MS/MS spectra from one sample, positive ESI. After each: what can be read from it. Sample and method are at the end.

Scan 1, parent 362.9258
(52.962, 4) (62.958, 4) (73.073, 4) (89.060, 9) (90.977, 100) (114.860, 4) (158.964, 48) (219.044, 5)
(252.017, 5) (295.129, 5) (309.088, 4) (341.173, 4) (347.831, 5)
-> Probably not a sample metabolite as such: salt cluster ion, C5H5O10Na6+. It comes off at 1339 s.

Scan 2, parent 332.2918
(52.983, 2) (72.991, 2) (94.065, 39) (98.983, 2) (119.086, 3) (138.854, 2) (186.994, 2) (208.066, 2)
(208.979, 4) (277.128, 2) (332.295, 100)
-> A weak lead: FA 20:1 amide, C20H39NO, [M+Na]+. This ion alone may not settle the call. It comes off at 1341 s.
Assigned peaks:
- 94.065 C6H8N+
- 119.086 C9H11+
- 332.295 C20H39NNaO+ (precursor)

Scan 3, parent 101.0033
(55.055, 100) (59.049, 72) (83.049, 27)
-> Ion formula C2H6NaOS+; adduct and structure open. This ion alone may not settle the call. It comes off at 1340 s.

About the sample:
MS platform: Q Exactive HF
Sample: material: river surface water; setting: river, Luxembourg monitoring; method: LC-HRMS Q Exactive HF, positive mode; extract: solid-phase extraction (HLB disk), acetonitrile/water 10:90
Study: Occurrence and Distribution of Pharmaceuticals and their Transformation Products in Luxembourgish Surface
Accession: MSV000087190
